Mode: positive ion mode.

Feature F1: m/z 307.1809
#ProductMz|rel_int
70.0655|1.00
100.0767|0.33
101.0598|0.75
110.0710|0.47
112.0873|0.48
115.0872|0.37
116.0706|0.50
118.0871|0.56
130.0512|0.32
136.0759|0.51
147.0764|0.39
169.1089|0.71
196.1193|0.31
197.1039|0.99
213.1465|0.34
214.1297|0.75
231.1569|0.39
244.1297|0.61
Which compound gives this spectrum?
By mass alone: 147.0764 C5H11N2O3+, 130.0512 C5H8NO3+, 118.0871 C5H12NO2+, 116.0706 C5H10NO2+, 115.0872 C5H11N2O+, 112.0873 C5H10N3+, 100.0767 C5H10NO+, 70.0655 C4H8N+. RT = 16 s

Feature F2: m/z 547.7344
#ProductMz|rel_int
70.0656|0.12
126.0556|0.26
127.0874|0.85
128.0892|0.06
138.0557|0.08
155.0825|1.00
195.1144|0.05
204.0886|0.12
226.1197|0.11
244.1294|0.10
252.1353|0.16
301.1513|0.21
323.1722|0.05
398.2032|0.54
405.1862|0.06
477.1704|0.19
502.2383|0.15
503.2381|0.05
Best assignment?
By mass alone: 138.0557 C7H8NO2+, 127.0874 C6H11N2O+, 126.0556 C6H8NO2+, 70.0656 C4H8N+. RT = 42 s

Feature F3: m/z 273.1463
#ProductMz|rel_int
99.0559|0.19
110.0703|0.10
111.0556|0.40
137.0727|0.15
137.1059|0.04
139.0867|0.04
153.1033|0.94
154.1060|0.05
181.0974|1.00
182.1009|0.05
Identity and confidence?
Formula candidates: C13H17N6O+, score 0.20. By mass alone: 153.1033 C8H13N2O+, 111.0556 C5H7N2O+, 99.0559 C4H7N2O+. RT = 59 s

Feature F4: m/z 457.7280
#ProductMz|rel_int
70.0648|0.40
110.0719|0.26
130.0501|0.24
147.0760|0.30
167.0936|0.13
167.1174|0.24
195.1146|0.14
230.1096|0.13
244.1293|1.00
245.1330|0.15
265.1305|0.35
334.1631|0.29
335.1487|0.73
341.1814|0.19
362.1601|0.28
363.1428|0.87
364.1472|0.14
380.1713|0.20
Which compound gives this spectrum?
By mass alone: 130.0501 C5H8NO3+, 70.0648 C4H8N+. RT = 65 s

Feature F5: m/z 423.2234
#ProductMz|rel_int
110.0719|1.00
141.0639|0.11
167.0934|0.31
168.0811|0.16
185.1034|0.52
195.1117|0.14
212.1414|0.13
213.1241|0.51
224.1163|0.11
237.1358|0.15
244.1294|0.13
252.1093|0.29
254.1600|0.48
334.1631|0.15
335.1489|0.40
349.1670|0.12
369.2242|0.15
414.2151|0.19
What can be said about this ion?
Unassigned. RT = 68 s

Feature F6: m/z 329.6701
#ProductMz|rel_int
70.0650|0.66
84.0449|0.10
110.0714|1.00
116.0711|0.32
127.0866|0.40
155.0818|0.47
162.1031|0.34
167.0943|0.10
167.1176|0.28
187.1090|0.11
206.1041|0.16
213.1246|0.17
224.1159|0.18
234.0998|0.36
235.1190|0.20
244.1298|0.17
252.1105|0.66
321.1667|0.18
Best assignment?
By mass alone: 116.0711 C5H10NO2+, 110.0714 C5H8N3+, 84.0449 C4H6NO+, 70.0650 C4H8N+. RT = 75 s

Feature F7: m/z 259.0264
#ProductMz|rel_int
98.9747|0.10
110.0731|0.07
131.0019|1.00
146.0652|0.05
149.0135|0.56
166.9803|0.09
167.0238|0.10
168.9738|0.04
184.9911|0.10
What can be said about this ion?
Reads as metal adduct ion. Estimated probability 0.82. RT = 116 s

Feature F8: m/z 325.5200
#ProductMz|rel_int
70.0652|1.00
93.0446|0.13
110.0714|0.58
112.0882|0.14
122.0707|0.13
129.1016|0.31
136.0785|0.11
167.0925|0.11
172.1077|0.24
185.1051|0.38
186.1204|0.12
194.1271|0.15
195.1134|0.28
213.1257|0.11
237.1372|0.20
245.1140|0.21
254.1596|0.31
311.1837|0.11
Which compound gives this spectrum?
By mass alone: 110.0714 C5H8N3+, 93.0446 C5H5N2+, 70.0652 C4H8N+. RT = 134 s

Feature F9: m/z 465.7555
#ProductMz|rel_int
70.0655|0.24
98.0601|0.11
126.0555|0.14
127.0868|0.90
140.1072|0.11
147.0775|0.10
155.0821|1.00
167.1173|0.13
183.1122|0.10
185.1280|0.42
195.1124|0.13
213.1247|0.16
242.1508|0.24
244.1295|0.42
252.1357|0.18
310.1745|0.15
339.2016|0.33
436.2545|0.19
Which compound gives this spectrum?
By mass alone: 126.0555 C6H8NO2+, 70.0655 C4H8N+. RT = 140 s

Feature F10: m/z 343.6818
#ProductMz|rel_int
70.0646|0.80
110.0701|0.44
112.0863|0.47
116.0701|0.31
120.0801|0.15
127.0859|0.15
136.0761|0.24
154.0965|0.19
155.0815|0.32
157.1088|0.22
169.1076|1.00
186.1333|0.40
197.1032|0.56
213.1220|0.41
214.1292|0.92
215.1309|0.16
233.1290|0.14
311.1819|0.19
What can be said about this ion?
By mass alone: 70.0646 C4H8N+. RT = 163 s

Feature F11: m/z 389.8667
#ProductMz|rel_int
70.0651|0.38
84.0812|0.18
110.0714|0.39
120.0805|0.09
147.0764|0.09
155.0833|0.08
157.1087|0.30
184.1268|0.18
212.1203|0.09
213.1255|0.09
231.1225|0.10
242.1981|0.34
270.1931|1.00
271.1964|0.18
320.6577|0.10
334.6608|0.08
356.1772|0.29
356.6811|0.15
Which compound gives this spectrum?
By mass alone: 157.1087 C6H13N4O+, 147.0764 C5H11N2O3+, 120.0805 C8H10N+, 110.0714 C5H8N3+, 84.0812 C5H10N+, 70.0651 C4H8N+. RT = 169 s

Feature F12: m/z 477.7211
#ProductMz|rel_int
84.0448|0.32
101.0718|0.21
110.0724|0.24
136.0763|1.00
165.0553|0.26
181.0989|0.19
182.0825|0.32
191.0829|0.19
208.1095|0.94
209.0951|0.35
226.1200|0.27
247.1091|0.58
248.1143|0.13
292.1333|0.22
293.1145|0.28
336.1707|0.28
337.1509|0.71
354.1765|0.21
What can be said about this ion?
By mass alone: 136.0763 C8H10NO+, 101.0718 C4H9N2O+, 84.0448 C4H6NO+. RT = 170 s

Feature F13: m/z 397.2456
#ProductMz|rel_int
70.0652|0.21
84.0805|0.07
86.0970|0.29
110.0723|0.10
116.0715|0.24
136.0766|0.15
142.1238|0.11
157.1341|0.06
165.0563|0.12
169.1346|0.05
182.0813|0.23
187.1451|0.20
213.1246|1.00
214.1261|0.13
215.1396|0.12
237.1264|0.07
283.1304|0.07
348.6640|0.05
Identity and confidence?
Tentative composition C19H33N4O5+. Estimated probability 0.58. RT = 171 s.
Candidates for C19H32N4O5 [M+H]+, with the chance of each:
- CCC(C)C(NC(=O)C(C)N)C(=O)N1CCCC1C(=O)N1CCCC1C(=O)O (in silico) 0.04
- CCC(C)C(N)C(=O)NC(C)C(=O)N1CCCC1C(=O)N1CCCC1C(=O)O (in silico) 0.03
- CC(C)CC(NC(=O)C(C)N)C(=O)N1CCCC1C(=O)N1CCCC1C(=O)O (in silico) 0.03
- something else 0.90
Annotated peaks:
- 283.1304 C13H19N2O5+
- 215.1396 C10H19N2O3+
- 213.1246 C10H17N2O3+
- 187.1451 C9H19N2O2+
- 182.0813 C9H12NO3+
- 169.1346 C9H17N2O+
- 157.1341 C8H17N2O+
- 142.1238 C8H16NO+
- 136.0766 C8H10NO+
- 116.0715 C5H10NO2+
- 110.0723 C5H8N3+
- 86.0970 C5H12N+
- 84.0805 C5H10N+
- 70.0652 C4H8N+

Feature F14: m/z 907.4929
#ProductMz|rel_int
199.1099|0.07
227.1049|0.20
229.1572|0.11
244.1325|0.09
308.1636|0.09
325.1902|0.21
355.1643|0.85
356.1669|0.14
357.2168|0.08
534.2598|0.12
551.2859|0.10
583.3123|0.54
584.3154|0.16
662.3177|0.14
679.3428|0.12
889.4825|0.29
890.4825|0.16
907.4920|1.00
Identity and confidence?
C41H67N10O13+; most likely C41H66N10O13 as [M+H]+. No structure assigned. Estimated probability 0.80. RT = 195 s.
Annotated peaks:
- 907.4920 C41H67N10O13+ (precursor)
- 889.4825 C41H65N10O12+
- 325.1902 C16H21N8+
- 308.1636 C16H18N7+
- 244.1325 C11H14N7+
- 229.1572 C14H19N3+•
- 227.1049 C11H11N6+

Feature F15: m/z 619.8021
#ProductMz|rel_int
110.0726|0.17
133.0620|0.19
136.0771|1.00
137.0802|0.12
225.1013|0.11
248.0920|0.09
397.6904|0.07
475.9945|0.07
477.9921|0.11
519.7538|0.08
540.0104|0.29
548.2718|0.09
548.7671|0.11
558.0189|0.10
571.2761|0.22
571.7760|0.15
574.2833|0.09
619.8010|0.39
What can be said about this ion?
By mass alone: 136.0771 C8H10NO+. RT = 227 s

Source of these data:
Sample origin: Homo sapiens
Mass spectrometer: maXis
Study design: Saliva from ten healthy volunteers was collected at nine time points over a day, with some time points taken before and after tooth brushing. The study profiles saliva metabolite variation over time and with brushing.
Preparation in this study: Saliva extracted with standard methanol extraction; C18 reversed-phase UHPLC, Bruker maXis Impact, positive mode LC-MS/MS, 12 min gradient.
This injection: method: Vials; extract: methanol; material: saliva; time: time point 6
Project: SEED - Saliva Metabolomics
